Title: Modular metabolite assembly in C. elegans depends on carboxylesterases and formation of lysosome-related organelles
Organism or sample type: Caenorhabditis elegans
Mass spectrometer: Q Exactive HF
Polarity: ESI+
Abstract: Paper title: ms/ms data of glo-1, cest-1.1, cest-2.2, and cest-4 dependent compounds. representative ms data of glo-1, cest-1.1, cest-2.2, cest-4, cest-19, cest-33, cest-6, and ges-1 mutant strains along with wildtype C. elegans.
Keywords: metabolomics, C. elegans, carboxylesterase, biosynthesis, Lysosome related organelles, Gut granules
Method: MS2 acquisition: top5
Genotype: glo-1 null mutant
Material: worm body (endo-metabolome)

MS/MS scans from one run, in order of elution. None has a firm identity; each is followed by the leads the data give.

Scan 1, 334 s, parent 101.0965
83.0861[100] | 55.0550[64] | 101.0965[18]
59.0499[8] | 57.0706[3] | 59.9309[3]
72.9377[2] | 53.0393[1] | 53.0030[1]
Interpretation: C6H13O+; most likely C6H12O as [M+H]+. No structure assigned.
Assigned peaks: 101.0965: C6H13O+ (precursor) | 83.0861: C6H11+ (loss of H2O) | 59.0499: C3H7O+ (loss of C3H6) | 55.0550: C4H7+ (loss of C2H6O)

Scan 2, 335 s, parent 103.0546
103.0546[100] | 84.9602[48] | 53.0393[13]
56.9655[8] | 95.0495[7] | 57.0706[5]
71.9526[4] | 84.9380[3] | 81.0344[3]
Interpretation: Ion formula C8H7+; adduct and structure open. A better scan would help confirm this.

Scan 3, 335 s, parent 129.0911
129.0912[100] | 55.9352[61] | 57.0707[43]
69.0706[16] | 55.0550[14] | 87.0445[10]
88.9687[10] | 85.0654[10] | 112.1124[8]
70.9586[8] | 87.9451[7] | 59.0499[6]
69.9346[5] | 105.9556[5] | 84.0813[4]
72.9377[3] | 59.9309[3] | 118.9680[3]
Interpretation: C7H13O2+; most likely C7H12O2 as [M+H]+. No structure assigned.
Possible structures (probability): 2,3-heptanedione, CCCCC(=O)C(C)=O as [M+H]+, p=0.08 | 5-Methylhexane-2,3-dione, CC(=O)C(=O)CC(C)C as [M+H]+, p=0.08 | 5-methyl-3-oxohexanal, CC(C)CC(=O)CC=O as [M+H]+, p=0.04 | n-Butyl lactate, CCCCOC(=O)C(C)O as [M+H-H2O]+, p=0.04 | something else, p=0.76
Assigned peaks: 129.0912: C7H13O2+ (precursor) | 87.0445: C4H7O2+ (loss of C3H6) | 85.0654: C5H9O+ (loss of C2H4O) | 69.0706: C5H9+ (loss of C2H4O2) | 59.0499: C3H7O+ (loss of C4H6O) | 57.0707: C4H9+ (loss of C3H4O2) | 55.0550: C4H7+ (loss of C3H6O2)

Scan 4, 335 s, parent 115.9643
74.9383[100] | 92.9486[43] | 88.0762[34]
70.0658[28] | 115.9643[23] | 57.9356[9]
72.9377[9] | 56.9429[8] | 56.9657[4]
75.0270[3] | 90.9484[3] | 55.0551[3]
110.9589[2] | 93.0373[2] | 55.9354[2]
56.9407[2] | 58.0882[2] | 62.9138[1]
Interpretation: Reads as nickel adduct ion (NiC2H4NO+).

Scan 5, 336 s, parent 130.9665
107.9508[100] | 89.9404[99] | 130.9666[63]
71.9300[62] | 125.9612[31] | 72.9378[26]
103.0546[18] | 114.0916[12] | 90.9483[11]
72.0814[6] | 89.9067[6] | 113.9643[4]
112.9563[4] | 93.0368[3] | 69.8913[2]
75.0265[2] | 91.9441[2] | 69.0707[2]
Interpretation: Likely inorganic or metal-containing ion.

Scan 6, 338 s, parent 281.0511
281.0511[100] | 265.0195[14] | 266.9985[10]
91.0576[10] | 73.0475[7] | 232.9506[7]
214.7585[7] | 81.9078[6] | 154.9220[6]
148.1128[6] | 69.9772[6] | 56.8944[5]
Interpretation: Likely siloxane background ion. A better scan would help confirm this.

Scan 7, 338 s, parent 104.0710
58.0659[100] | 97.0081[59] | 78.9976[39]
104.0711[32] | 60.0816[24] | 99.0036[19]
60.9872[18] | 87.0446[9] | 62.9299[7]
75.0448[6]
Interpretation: C4H10NO2+; most likely C4H9NO2 as [M+H]+. No structure assigned.

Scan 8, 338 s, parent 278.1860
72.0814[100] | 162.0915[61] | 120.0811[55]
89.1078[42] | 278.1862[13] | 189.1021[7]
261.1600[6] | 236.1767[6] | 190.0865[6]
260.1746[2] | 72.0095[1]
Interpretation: Tentatively 2-acetamido-N-(4-aminobutyl)-3-phenylpropanamide, CC(=O)NC(Cc1ccccc1)C(=O)NCCCCN (C15H23N3O2, [M+H]+). Likely class: Carboxylic acids and derivatives.
Possible structures for C15H23N3O2 [M+H]+ (probability): 2-acetamido-N-(4-aminobutyl)-3-phenylpropanamide, CC(=O)NC(Cc1ccccc1)C(=O)NCCCCN, p=0.58 | something else, p=0.42
Assigned peaks: 278.1862: C15H24N3O2+ (precursor) | 261.1600: C15H21N2O2+ (loss of NH3) | 236.1767: C13H22N3O+ (loss of C2H2O) | 190.0865: C11H12NO2+ (loss of C4H12N2) | 189.1021: C11H13N2O+ (loss of C4H11NO) | 162.0915: C10H12NO+ | 120.0811: C8H10N+ | 89.1078: C4H13N2+ | 72.0814: C4H10N+

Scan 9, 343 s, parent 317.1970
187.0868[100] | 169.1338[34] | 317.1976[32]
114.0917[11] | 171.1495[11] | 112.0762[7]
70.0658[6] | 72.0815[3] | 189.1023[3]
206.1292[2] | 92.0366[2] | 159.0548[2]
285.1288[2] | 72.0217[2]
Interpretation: Ion formula probably C17H25N4O2+.
Assigned peaks: 317.1976: C17H25N4O2+ (precursor) | 187.0868: C11H11N2O+ | 171.1495: C9H19N2O+ | 169.1338: C9H17N2O+ | 114.0917: C6H12NO+ | 112.0762: C6H10NO+ | 70.0658: C4H8N+

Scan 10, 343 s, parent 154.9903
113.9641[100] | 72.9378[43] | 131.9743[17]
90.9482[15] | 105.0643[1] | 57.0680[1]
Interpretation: Likely inorganic or metal-containing ion.

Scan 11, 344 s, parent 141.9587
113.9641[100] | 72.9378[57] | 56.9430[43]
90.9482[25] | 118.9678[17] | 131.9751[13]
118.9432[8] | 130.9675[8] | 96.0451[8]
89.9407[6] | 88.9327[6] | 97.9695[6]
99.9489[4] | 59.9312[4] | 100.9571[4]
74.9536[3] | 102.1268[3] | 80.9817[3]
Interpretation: Likely inorganic or metal-containing ion.

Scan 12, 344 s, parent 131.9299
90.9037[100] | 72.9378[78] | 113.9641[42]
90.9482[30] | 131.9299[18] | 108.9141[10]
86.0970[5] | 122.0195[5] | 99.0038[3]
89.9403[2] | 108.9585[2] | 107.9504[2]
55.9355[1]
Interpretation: Likely inorganic or metal-containing ion.

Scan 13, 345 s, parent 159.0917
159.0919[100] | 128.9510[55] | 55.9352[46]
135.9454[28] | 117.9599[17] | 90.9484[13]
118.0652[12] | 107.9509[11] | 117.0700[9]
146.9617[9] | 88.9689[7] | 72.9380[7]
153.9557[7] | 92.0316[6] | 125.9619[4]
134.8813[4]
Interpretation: Likely inorganic or metal-containing ion.

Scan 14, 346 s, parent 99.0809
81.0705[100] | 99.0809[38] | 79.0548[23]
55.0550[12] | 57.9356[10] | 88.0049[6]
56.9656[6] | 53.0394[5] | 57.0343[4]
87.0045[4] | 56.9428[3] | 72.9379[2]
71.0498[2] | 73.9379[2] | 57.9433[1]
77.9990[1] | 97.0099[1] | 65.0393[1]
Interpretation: C6H11O+; most likely C6H10O as [M+H]+. No structure assigned.
Possible structures for C6H10O [M+H]+ (probability): Cyclohexanone, O=C1CCCCC1, p=0.10 | something else, p=0.90
Assigned peaks: 99.0809: C6H11O+ (precursor) | 81.0705: C6H9+ (loss of H2O) | 57.0343: C3H5O+ (loss of C3H6) | 55.0550: C4H7+ (loss of C2H4O) | 53.0394: C4H5+ (loss of C2H6O)

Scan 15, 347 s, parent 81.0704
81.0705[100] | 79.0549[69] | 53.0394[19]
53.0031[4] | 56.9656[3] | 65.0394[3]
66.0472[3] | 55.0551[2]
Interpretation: Mass differences fit C2H4 to 53.0394. Low-mass fragments fit 79.0549 C6H7+.

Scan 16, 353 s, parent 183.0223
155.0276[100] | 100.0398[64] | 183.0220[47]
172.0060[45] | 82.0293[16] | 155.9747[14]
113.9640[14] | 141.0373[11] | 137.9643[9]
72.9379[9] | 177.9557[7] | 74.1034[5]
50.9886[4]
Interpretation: Ion formula C7H7N2O2S+; adduct and structure open. Possibly formed in the source.

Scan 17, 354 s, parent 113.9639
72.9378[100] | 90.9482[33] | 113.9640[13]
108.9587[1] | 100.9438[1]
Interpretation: Likely inorganic or metal-containing ion.

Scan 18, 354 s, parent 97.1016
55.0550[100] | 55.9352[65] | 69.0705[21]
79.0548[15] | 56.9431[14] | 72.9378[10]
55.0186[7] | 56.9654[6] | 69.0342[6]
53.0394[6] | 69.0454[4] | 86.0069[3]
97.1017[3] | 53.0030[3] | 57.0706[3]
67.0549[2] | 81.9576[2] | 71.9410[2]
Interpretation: Ion formula probably C7H13+. This ion alone may not settle the call.
Assigned peaks: 97.1017: C7H13+ (precursor) | 69.0705: C5H9+ (loss of C2H4) | 55.0550: C4H7+ (loss of C3H6) | 53.0394: C4H5+ (loss of C3H8)

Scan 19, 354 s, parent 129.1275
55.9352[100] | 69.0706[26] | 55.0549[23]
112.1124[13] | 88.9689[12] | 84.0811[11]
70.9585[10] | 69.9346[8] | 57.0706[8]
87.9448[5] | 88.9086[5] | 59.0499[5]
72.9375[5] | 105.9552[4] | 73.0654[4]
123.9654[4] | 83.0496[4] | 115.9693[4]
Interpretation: Low-mass fragments fit 84.0811 C5H10N+, 69.0706 C5H9+, 59.0499 C3H7O+, 57.0706 C4H9+, 55.0549 C4H7+.

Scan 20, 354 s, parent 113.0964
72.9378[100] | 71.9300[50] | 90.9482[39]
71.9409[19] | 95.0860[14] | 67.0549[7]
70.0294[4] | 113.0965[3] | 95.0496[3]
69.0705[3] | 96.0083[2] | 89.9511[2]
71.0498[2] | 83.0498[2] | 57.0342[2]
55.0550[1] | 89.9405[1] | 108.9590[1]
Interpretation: Ion formula probably C7H13O+. Much of the strong signal is not assigned to this ion.

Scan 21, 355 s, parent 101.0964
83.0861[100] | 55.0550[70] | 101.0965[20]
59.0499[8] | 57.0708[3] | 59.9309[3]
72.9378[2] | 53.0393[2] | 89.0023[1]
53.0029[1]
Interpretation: C6H13O+; most likely C6H12O as [M+H]+. No structure assigned.
Assigned peaks: 101.0965: C6H13O+ (precursor) | 83.0861: C6H11+ (loss of H2O) | 59.0499: C3H7O+ (loss of C3H6) | 55.0550: C4H7+ (loss of C2H6O)

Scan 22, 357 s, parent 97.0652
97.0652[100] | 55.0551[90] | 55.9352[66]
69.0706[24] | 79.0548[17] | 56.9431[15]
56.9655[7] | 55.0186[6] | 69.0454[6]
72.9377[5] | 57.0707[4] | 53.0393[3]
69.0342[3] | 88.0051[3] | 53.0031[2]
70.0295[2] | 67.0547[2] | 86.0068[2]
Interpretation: Ion formula probably C6H9O+.
Assigned peaks: 97.0652: C6H9O+ (precursor) | 79.0548: C6H7+ (loss of H2O) | 69.0706: C5H9+ (loss of CO) | 55.0551: C4H7+ (loss of C2H2O) | 55.0186: C3H3O+ (loss of C3H6)

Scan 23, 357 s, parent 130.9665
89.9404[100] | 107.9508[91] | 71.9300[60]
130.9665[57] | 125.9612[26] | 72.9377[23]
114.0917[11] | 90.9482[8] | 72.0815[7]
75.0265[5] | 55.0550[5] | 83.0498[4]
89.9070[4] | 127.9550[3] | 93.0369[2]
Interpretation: Likely inorganic or metal-containing ion.

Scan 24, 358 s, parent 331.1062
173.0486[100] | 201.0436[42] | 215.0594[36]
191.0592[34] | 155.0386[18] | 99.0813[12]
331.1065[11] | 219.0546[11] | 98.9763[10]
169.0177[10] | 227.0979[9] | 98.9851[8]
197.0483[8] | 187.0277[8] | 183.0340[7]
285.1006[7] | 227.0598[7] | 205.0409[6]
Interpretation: Reads as calcium adduct ion (CaC13H23O7+).

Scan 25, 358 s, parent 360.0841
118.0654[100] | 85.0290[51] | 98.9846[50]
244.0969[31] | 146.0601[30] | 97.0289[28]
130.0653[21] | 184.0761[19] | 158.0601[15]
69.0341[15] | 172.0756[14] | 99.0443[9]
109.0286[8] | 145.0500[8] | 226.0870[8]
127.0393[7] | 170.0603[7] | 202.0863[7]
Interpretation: Tentatively iglu#2, O=P(O)(O)OC1C(O)C(CO)OC(n2ccc3ccccc32)C1O or a related isomer (C14H18NO8P, [M+H]+).
Possible structures for C14H18NO8P [M+H]+ (probability): iglu#2, O=P(O)(O)OC1C(O)C(CO)OC(n2ccc3ccccc32)C1O, p=0.29 | O=P(O)(O)OCC1OC(n2ccc3ccccc32)C(O)C(O)C1O (in silico), p=0.03 | something else, p=0.68
Assigned peaks: 202.0863: C12H12NO2+ | 184.0761: C12H10NO+ | 172.0756: C11H10NO+ | 170.0603: C11H8NO+ | 158.0601: C10H8NO+ | 146.0601: C9H8NO+ | 145.0500: C6H9O4+ | 130.0653: C9H8N+ | 127.0393: C6H7O3+ | 118.0654: C8H8N+ | 109.0286: C6H5O2+ | 99.0443: C5H7O2+ | 98.9846: H4O4P+ | 97.0289: C5H5O2+ | 85.0290: C4H5O2+ | 69.0341: C4H5O+
